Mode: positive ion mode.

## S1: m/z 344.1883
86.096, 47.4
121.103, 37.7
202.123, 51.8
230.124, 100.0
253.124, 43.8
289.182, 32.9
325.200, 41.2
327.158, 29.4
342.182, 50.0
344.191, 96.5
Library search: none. No formula scored well. Neutral losses: C3H9NO2 to 253.124. It comes off at 302 s.

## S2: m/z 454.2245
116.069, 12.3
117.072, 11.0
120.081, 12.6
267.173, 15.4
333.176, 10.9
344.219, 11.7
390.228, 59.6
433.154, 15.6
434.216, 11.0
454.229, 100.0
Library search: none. No formula scored well. Small ions: 120.081 C8H10N+. It comes off at 288 s.

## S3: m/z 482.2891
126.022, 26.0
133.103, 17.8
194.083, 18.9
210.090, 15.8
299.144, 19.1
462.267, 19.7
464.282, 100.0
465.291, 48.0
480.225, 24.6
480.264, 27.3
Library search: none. No formula scored well. It comes off at 349 s.

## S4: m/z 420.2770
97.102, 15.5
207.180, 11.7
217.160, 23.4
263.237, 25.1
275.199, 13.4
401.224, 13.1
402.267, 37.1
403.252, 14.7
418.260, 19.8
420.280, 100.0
Ion formula probably C21H42NO5S+. A better scan would help confirm this. It comes off at 326 s.

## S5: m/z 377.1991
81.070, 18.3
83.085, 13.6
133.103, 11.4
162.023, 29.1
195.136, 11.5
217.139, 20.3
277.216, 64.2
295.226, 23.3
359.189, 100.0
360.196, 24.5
Tentatively CNCC(O)c1ccc(Cl)c(C(=O)NCC23CC4CC(CC(C4)C2)C3)c1 (C21H29ClN2O2, [M+H]+). A better scan would help confirm this. (p = 0.63). It comes off at 290 s.
Peaks:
81.070 = C6H9+
83.085 = C6H11+
162.023 = C10H7Cl+•
277.216 = C18H29O2+ (loss of C3HClN2)
359.189 = C21H28ClN2O+ (loss of H2O)
360.196 = C21H29ClN2O+•
Candidates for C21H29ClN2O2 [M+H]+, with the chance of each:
CNCC(O)c1ccc(Cl)c(C(=O)NCC23CC4CC(CC(C4)C2)C3)c1 (63%)
other (37%)

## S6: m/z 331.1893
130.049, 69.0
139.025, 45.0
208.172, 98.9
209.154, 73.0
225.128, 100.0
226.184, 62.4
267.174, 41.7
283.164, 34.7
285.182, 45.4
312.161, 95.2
Ion formula probably C20H27O4+. It comes off at 291 s.

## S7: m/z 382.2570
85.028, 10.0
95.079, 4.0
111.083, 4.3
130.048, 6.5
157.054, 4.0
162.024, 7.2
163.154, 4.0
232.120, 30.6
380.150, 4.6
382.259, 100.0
Ion formula probably C21H36NO5+. A better scan would help confirm this. It comes off at 308 s.

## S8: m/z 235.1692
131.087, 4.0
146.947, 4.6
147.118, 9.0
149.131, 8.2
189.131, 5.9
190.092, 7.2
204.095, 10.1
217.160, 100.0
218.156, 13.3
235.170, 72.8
Composition C15H23O2+; not identified further. A better scan would help confirm this. It comes off at 326 s.

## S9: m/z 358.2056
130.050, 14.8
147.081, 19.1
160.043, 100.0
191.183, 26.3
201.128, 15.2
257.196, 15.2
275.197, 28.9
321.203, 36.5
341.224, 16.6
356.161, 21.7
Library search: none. No formula scored well. Small ions: 130.050 C5H8NO3+. It comes off at 329 s.

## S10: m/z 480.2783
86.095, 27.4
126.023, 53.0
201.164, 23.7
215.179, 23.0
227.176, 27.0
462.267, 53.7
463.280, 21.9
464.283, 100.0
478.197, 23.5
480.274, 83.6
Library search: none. No formula scored well. Neutral losses: H2O to 462.267. It comes off at 290 s.

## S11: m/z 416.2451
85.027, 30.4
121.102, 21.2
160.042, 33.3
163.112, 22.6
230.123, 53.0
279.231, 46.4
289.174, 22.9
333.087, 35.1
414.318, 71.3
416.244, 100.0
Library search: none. No formula scored well. Small ions: 121.102 C9H13+. It comes off at 316 s.

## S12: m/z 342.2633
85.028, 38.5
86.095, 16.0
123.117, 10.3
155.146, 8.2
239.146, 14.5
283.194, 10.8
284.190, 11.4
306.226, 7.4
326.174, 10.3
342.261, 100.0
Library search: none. No formula scored well. Small ions: 123.117 C9H15+. It comes off at 346 s.

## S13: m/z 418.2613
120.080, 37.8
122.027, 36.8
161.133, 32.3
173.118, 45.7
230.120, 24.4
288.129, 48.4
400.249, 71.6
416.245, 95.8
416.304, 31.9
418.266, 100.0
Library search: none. No formula scored well. Small ions: 161.133 C12H17+, 120.080 C8H10N+. It comes off at 303 s.

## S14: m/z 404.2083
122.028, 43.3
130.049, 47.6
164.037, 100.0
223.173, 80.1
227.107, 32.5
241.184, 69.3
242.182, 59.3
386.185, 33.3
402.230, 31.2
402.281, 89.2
Ion formula probably C19H34NO6S+. A better scan would help confirm this. It comes off at 345 s.

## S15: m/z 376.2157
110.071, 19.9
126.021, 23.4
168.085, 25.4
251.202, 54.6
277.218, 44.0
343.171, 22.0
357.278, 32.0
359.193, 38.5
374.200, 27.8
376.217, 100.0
Ion formula probably C18H34NO5S+. A better scan would help confirm this. It comes off at 327 s.

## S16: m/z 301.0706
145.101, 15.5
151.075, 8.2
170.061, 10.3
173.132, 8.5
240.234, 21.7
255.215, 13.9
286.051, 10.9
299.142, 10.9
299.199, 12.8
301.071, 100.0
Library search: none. No formula scored well. It comes off at 346 s.

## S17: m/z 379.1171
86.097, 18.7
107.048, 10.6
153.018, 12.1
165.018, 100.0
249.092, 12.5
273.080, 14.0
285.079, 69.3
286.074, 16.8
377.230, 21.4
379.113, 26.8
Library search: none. No formula scored well. Small ions: 86.097 C5H12N+. It comes off at 345 s.

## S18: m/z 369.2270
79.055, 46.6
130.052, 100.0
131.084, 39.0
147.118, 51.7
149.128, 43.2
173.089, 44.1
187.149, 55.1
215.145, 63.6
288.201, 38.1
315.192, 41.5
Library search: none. No formula scored well. Small ions: 149.128 C6H17N2O2+, 79.055 C6H7+. It comes off at 344 s.

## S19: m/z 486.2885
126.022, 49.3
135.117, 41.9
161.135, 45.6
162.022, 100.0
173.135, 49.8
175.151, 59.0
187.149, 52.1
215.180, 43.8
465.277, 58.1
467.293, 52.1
Ion formula probably C25H44NO6S+. (p = 0.58). It comes off at 312 s.
Peaks:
126.022 = C2H8NO3S+
135.117 = C10H15+
161.135 = C9H21S+
162.022 = C5H8NO3S+
173.135 = C10H21S+
175.151 = C10H23S+
215.180 = C16H23+
Candidates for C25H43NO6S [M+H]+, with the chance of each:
CC(CCC(=O)NCS(=O)(=O)O)C1CCC2C3C(O)CC4CC(O)CCC4(C)C3CCC12C (18%)
other (82%)

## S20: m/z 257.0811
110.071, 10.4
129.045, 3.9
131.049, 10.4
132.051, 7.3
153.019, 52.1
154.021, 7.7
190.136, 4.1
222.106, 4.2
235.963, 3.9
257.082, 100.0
[M+H]+ of C15H12O4; a weak lead is Pinocembrin, O=C1CC(c2ccccc2)Oc2cc(O)cc(O)c21 or something close to it. (p = 0.54). It comes off at 324 s.
Peaks:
131.049 = C9H7O+
153.019 = C7H5O4+
257.082 = C15H13O4+ (precursor)
Candidates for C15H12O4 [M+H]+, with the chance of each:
Pinocembrin, O=C1CC(c2ccccc2)Oc2cc(O)cc(O)c21 (34%)
other (66%)

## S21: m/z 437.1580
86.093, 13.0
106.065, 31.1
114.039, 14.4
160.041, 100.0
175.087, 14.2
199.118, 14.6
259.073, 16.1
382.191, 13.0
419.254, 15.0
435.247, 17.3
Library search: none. No formula scored well. Small ions: 106.065 C7H8N+. It comes off at 338 s.

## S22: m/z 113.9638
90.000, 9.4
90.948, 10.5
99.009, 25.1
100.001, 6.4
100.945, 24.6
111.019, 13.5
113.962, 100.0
Probably not a sample metabolite as such: iron adduct ion, FeC2H4NO+. (p = 0.97). It comes off at 316 s.

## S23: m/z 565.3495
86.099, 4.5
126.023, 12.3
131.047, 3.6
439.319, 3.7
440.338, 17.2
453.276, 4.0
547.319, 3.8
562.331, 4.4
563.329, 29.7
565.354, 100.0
Ion formula probably C27H53N2O8S+. A better scan would help confirm this. It comes off at 321 s.

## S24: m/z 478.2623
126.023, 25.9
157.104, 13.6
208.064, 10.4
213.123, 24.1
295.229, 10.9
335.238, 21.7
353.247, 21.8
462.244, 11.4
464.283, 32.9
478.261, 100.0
Composition C26H40NO5S+; not identified further. A better scan would help confirm this. (p = 0.93). It comes off at 315 s.
Peaks:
157.104 = C9H17S+
208.064 = C7H14NO4S+
295.229 = C21H29N+•
335.238 = C24H31O+
353.247 = C24H33O2+
462.244 = C26H38O5S+•
478.261 = C26H40NO5S+ (precursor)

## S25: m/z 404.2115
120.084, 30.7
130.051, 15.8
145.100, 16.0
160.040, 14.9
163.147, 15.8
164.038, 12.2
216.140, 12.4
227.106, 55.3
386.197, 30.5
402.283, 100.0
Ion formula probably C19H34NO6S+. A better scan would help confirm this. It comes off at 307 s.

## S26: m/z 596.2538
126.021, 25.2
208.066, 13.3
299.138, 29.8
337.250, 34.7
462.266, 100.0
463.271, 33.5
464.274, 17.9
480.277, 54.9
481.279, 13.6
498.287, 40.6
[M+H]+ of C26H45NO10S2; a weak lead is 3-Sulfocholyltaurine, CC(CCC(=O)NCCS(=O)(=O)O)C1CCC2C3C(O)CC4CC(OS(=O)(=O)O)CCC4(C)C3CC(O)C12C or something close to it. Class: Steroids and steroid derivatives. (p = 0.52). It comes off at 334 s.
Peaks:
126.021 = C2H8NO3S+
299.138 = C15H25NOS2+•
Candidates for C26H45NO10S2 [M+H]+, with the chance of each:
3-Sulfocholyltaurine, CC(CCC(=O)NCCS(=O)(=O)O)C1CCC2C3C(O)CC4CC(OS(=O)(=O)O)CCC4(C)C3CC(O)C12C (32%)
CC(CCC(=O)NCCS(=O)(=O)O)C1CCC2C3C(OS(=O)(=O)O)CC4CC(O)CCC4(C)C3CC(O)C12C (7%)
CC(CCC(=O)NCCS(=O)(=O)O)C1CCC2C3C(OS(=O)(=O)O)C(O)C4CC(O)CCC4(C)C3CCC12C (3%)
other (58%)

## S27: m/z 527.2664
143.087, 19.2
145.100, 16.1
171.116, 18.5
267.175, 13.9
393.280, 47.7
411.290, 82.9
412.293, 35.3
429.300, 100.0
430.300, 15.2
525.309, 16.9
Ion formula probably C27H43O8S+. It comes off at 314 s.

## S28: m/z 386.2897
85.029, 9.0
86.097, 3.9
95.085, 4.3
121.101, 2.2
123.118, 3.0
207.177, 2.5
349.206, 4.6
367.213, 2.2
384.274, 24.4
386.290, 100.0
Composition C21H40NO5+; not identified further. It comes off at 308 s.

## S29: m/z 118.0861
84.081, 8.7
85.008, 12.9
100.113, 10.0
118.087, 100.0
Composition C5H12NO2+; not identified further. It comes off at 319 s.

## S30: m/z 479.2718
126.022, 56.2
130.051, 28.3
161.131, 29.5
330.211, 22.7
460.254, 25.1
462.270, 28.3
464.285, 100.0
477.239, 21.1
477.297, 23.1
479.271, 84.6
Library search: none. No formula scored well. It comes off at 319 s.

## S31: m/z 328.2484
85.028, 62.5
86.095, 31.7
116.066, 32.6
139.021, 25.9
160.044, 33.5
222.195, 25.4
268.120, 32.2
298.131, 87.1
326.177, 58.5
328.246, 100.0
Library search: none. No formula scored well. Small ions: 85.028 C4H5O2+. It comes off at 320 s.

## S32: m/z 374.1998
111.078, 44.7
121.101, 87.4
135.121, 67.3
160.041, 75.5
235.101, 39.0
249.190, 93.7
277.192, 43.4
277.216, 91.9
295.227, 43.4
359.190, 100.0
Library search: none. No formula scored well. Small ions: 121.101 C9H13+. It comes off at 300 s.

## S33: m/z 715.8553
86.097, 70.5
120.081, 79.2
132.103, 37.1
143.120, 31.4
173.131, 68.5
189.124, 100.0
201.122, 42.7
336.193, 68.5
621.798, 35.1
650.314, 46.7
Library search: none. No formula scored well. Small ions: 120.081 C8H10N+, 86.097 C5H12N+. It comes off at 334 s.

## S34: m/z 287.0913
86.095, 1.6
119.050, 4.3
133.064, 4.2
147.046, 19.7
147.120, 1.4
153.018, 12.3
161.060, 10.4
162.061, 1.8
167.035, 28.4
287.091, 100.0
Composition C16H15O5+; not identified further. A better scan would help confirm this. It comes off at 324 s.

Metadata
Source: Mus musculus
Mass spectrometer: maXis
Preparation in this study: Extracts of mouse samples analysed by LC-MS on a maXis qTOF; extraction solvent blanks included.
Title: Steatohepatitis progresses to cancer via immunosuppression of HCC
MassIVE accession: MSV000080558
